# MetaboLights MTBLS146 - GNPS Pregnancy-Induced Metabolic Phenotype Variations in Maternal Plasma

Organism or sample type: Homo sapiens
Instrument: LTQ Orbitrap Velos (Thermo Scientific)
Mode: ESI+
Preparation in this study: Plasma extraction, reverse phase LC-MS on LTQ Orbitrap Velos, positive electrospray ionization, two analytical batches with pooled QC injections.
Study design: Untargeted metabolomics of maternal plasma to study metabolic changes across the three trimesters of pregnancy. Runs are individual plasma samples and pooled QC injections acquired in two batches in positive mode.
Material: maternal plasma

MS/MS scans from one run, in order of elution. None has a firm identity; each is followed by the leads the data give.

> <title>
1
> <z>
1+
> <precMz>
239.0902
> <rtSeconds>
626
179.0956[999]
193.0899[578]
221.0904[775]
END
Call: Tentative composition C12H15O5+. A better scan would help confirm this. Much of the strong signal is not assigned to this ion.

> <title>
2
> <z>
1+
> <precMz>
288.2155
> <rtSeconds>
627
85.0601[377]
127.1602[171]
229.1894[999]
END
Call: Tentative composition C15H30NO4+. A better scan would help confirm this. Much of the strong signal is not assigned to this ion.

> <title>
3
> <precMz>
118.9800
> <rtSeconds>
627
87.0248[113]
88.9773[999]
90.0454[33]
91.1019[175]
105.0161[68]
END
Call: Likely inorganic or metal-containing ion. A better scan would help confirm this. (p = 0.78)

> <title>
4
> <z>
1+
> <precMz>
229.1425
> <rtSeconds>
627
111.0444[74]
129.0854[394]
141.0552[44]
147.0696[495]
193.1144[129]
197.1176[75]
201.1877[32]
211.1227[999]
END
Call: The ion is C12H21O4+. A better scan would help confirm this. Much of the strong signal is not assigned to this ion.

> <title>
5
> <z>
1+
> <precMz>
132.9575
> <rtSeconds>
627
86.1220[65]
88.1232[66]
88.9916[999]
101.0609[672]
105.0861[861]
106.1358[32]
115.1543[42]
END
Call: Likely inorganic or metal-containing ion. A better scan would help confirm this. (p = 0.72)

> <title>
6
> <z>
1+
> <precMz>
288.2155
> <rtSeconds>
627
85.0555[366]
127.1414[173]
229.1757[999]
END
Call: Tentative composition C15H30NO4+. A better scan would help confirm this. Much of the strong signal is not assigned to this ion.

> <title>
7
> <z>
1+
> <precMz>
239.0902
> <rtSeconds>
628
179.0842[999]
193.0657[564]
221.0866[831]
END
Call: Tentative composition C12H15O5+. A better scan would help confirm this. Much of the strong signal is not assigned to this ion.

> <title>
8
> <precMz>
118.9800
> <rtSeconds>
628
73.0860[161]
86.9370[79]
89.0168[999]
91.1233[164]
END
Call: Likely inorganic or metal-containing ion. A better scan would help confirm this. (p = 0.78)

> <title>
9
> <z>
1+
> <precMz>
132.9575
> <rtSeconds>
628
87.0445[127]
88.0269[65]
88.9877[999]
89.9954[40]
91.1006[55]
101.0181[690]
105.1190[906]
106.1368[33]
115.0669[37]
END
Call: Likely inorganic or metal-containing ion. A better scan would help confirm this. (p = 0.70)

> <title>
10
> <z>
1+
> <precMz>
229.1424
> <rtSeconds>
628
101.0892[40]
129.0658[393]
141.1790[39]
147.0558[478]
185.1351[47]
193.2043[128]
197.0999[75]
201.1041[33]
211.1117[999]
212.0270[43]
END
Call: The ion is C12H21O4+. A better scan would help confirm this. Much of the strong signal is not assigned to this ion.

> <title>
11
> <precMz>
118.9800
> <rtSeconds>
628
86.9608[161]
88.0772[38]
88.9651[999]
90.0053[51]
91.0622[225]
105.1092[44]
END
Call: Likely inorganic or metal-containing ion. A better scan would help confirm this. (p = 0.78)

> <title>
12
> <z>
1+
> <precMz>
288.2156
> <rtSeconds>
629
85.0655[379] [C5H9O+]
127.1708[169]
144.1457[34]
229.1785[999] [C13H25O3+ (C2H5NO lost)]
END
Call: Tentative composition C15H30NO4+. A better scan would help confirm this. (p = 0.67)

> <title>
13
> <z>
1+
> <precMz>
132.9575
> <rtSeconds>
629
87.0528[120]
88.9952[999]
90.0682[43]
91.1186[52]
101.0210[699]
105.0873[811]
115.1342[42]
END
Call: Likely inorganic or metal-containing ion. A better scan would help confirm this. (p = 0.75)

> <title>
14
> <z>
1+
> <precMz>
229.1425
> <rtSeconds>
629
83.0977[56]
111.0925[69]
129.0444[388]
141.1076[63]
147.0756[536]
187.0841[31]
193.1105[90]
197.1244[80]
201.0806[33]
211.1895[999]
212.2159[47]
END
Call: Tentative composition C12H21O4+. A better scan would help confirm this. Much of the strong signal is not assigned to this ion.

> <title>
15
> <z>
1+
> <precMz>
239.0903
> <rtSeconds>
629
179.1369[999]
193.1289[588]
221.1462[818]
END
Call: Tentative composition C12H15O5+. A better scan would help confirm this. Much of the strong signal is not assigned to this ion.

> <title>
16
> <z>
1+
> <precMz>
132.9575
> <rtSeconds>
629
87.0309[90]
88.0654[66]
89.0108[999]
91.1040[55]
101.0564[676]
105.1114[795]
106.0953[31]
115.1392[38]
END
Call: Likely inorganic or metal-containing ion. A better scan would help confirm this. (p = 0.68)

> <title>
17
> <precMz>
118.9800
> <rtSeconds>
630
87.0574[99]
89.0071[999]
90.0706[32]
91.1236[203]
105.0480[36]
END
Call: Likely inorganic or metal-containing ion. A better scan would help confirm this. (p = 0.78)

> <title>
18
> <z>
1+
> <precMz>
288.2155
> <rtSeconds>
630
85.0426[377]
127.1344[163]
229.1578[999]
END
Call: Tentative composition C15H30NO4+. A better scan would help confirm this. Much of the strong signal is not assigned to this ion.

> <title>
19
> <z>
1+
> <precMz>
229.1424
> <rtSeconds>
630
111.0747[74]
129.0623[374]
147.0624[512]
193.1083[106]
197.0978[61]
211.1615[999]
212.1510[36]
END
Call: Tentative composition C12H21O4+. A better scan would help confirm this. Much of the strong signal is not assigned to this ion.

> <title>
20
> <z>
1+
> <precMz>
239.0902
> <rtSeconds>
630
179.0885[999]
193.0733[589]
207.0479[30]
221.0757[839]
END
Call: Tentative composition C12H15O5+. A better scan would help confirm this. Much of the strong signal is not assigned to this ion.

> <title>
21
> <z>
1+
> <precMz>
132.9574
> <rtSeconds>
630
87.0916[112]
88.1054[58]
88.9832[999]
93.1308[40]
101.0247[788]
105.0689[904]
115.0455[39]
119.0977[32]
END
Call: Likely inorganic or metal-containing ion. A better scan would help confirm this. (p = 0.73)

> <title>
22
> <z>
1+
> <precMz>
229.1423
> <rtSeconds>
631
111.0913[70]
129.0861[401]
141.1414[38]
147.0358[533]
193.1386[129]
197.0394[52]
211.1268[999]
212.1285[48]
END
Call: Tentative composition C12H21O4+. A better scan would help confirm this. Much of the strong signal is not assigned to this ion.
